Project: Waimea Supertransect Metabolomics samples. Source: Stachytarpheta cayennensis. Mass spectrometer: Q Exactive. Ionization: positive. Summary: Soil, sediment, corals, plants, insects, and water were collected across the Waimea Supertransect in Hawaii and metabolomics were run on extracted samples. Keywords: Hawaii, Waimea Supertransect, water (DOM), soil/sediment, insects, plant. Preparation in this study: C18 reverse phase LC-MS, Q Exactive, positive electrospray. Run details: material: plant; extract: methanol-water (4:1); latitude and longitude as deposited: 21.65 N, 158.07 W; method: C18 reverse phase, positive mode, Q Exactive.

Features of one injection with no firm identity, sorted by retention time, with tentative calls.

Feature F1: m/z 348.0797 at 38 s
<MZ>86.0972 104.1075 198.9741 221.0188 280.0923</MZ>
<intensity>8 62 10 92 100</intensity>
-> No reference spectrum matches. No formula scored well.

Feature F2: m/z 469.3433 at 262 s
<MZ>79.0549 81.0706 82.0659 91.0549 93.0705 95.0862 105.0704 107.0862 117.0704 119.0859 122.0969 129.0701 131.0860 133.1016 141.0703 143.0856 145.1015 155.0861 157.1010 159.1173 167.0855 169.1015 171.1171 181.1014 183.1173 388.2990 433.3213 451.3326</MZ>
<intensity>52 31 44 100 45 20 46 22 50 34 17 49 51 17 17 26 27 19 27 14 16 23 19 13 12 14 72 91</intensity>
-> Tentative composition C29H45N2O3+.
Annotated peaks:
  451.3326: C29H43N2O2+ loss of H2O
  388.2990: C25H40O3+•
  183.1173: C14H15+
  181.1014: C14H13+
  171.1171: C13H15+
  169.1015: C13H13+
  167.0855: C13H11+
  159.1173: C12H15+
  157.1010: C12H13+
  155.0861: C12H11+
  145.1015: C11H13+
  143.0856: C11H11+
  141.0703: C11H9+
  133.1016: C10H13+
  131.0860: C10H11+
  129.0701: C10H9+
  122.0969: C8H12N+
  119.0859: C9H11+
  117.0704: C9H9+
  107.0862: C8H11+
  105.0704: C8H9+
  95.0862: C7H11+
  93.0705: C7H9+
  91.0549: C7H7+
  82.0659: C5H8N+
  81.0706: C6H9+
  79.0549: C6H7+

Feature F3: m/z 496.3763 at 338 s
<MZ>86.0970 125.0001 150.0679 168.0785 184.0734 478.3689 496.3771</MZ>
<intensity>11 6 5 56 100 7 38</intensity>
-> C25H55NO6P+; most likely C25H54NO6P as [M+H]+. No structure assigned.
Candidates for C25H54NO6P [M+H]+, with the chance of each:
  1-O-hexadecyl-2-C-methyl-3-phosphatidylcholine, CCCCCCCCCCCCCCCCOCC(C)(O)COP(=O)([O-])OCC[N+](C)(C)C: 0.30
  1-O-Hexadecyl-2-O-methyl-rac-glycero-3-phosphocholine, CCCCCCCCCCCCCCCCOCC(COP(=O)([O-])OCC[N+](C)(C)C)OC: 0.06
  other: 0.64
Annotated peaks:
  496.3771: C25H55NO6P+ precursor
  478.3689: C25H53NO5P+ loss of H2O
  184.0734: C5H15NO4P+
  168.0785: C5H15NO3P+
  125.0001: C2H6O4P+
  86.0970: C5H12N+

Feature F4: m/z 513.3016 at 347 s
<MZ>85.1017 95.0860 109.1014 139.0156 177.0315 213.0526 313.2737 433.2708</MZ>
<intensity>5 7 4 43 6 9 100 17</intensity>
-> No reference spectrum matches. No formula scored well.
